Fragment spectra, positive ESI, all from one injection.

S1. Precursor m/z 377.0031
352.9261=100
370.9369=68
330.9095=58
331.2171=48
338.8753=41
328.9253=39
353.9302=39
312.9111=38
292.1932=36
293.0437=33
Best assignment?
Likely inorganic or metal-containing ion. Confidence 0.65. Eluted at 740 s.

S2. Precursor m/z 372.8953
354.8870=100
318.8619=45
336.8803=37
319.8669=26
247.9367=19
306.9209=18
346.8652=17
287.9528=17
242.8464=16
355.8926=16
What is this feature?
Likely inorganic or metal-containing ion. Confidence 0.65. Eluted at 758 s.

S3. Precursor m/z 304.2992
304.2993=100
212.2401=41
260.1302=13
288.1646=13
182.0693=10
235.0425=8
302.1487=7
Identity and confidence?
Best ion formula, uncertain: C21H38N+. Eluted at 805 s.

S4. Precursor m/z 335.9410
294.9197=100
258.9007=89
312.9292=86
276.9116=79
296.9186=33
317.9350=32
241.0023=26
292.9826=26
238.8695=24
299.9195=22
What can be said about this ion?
Likely inorganic or metal-containing ion. Confidence 0.65. Eluted at 140 s.

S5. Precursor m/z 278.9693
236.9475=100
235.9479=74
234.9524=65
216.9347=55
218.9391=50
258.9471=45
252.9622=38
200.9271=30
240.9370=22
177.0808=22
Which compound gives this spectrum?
Likely inorganic or metal-containing ion. Confidence 0.65. Eluted at 175 s.

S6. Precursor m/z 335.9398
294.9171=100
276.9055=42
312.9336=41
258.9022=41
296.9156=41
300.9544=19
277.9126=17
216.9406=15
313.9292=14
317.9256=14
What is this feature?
Likely inorganic or metal-containing ion. Confidence 0.65. Eluted at 113 s.

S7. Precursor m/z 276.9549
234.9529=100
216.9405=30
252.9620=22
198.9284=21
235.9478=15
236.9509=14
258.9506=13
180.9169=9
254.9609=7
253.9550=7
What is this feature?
Likely inorganic or metal-containing ion. Confidence 0.80. Eluted at 84 s.

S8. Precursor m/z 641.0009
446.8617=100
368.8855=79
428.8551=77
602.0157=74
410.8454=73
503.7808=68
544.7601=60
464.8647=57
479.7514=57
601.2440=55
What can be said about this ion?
Likely inorganic or metal-containing ion. Confidence 0.65. Eluted at 782 s.

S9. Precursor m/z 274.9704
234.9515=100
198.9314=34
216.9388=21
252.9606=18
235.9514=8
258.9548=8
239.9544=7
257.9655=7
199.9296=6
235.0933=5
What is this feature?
Likely inorganic or metal-containing ion. Confidence 0.80. Eluted at 101 s.

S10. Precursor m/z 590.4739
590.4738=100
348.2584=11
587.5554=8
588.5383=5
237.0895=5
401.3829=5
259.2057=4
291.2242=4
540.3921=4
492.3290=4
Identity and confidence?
Best ion formula, uncertain: C34H65NNaO5+. Another ion of the same compound would help confirm this. Eluted at 621 s.

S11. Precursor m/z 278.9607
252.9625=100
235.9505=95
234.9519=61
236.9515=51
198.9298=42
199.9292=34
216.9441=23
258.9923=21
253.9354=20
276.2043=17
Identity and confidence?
Likely inorganic or metal-containing ion. Confidence 0.65. Eluted at 123 s.

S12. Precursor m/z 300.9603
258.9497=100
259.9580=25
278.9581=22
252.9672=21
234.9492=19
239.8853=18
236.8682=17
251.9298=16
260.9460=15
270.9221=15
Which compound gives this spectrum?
Likely inorganic or metal-containing ion. Confidence 0.65. Eluted at 776 s.

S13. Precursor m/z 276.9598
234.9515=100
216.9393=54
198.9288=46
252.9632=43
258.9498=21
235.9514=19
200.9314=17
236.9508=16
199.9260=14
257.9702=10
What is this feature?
Likely inorganic or metal-containing ion. Confidence 0.80. Eluted at 79 s.

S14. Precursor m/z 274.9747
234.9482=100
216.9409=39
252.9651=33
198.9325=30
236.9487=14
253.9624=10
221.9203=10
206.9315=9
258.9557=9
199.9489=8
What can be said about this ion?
Likely inorganic or metal-containing ion. Confidence 0.80. Eluted at 227 s.

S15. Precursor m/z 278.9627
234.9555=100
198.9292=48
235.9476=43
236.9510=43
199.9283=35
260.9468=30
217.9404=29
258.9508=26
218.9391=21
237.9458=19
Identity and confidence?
Likely inorganic or metal-containing ion. Confidence 0.65. Eluted at 172 s.

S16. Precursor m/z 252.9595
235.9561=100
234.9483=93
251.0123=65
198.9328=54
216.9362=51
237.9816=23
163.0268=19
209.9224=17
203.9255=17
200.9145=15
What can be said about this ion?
Likely inorganic or metal-containing ion. Confidence 0.65. Eluted at 759 s.

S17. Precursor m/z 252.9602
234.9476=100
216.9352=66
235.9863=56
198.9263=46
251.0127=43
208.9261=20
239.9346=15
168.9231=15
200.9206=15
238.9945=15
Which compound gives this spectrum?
Likely inorganic or metal-containing ion. Confidence 0.65. Eluted at 785 s.

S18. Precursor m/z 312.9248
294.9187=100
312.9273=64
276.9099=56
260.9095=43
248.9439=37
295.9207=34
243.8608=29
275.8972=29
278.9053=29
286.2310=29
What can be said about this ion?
Likely inorganic or metal-containing ion. Confidence 0.65. Eluted at 89 s.

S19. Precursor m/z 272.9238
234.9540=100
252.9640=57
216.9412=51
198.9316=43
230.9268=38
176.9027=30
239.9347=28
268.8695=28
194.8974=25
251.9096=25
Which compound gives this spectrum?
Likely inorganic or metal-containing ion. Confidence 0.65. Eluted at 237 s.

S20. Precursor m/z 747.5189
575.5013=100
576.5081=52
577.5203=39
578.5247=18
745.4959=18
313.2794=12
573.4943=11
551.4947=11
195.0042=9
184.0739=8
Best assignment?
Composition C40H76O10P+; not identified further. Eluted at 805 s.

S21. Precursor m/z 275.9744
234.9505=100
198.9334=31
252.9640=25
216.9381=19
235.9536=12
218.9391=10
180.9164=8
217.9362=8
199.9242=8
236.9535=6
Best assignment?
Likely inorganic or metal-containing ion. Confidence 0.80. Eluted at 127 s.

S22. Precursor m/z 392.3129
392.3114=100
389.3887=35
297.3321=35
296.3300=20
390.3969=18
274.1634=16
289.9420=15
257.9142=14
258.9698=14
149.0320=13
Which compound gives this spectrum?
Best ion formula, uncertain: C22H43NNaO3+. Another ion of the same compound would help confirm this. Some main peaks are unassigned, so the spectrum may be mixed. Eluted at 467 s.

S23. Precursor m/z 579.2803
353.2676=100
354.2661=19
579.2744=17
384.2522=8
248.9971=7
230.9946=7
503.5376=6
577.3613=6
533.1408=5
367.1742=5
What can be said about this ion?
Probably SQMG 16:0, C25H48O11S, as [M+Na]+. Confidence 0.79. Eluted at 334 s.
Peak assignments: 353.2676 = C21H37O4+; 579.2744 = C25H48NaO11S+ (precursor)

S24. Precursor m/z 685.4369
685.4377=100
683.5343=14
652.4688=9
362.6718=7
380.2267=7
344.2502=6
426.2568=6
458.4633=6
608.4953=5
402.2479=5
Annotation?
Composition C42H63NaO4P+; not identified further. Another ion of the same compound would help confirm this. Eluted at 624 s.

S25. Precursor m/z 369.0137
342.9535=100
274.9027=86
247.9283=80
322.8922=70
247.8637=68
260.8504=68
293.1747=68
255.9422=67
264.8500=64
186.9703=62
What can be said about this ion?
Likely inorganic or metal-containing ion. Confidence 0.65. Eluted at 741 s.

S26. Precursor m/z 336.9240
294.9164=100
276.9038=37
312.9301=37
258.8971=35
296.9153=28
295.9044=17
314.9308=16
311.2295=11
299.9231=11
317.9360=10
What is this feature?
Likely inorganic or metal-containing ion. Confidence 0.65. Eluted at 198 s.

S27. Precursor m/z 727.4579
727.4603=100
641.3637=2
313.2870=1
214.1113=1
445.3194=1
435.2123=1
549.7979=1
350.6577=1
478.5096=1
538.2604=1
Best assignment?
Best ion formula, uncertain: C39H67O12+. This scan alone may not settle the call. Eluted at 380 s.

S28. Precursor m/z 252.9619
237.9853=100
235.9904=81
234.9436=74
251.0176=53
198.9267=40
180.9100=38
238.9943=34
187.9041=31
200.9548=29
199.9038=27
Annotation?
Likely inorganic or metal-containing ion. Confidence 0.65. Eluted at 214 s.

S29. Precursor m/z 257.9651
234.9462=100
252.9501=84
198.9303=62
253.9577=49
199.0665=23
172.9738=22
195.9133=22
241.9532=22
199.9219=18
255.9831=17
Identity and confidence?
Likely inorganic or metal-containing ion. Confidence 0.65. Eluted at 70 s.

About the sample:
Organism or sample type: Cyanobacteria
MS platform: microTOF LC
Preparation in this study: Crude extracts and 75% and 100% MeOH fractions after C8 chromatography; analysed by LC-MS on a microTOF LC instrument.
This injection: material: culture extract; setting: freshwater; method: microTOF LC
Project: Freshwater Cyanobacteria Crudes and Fractions University of Hawaii at Manoa
Tags: Freshwater Cyanobacteria
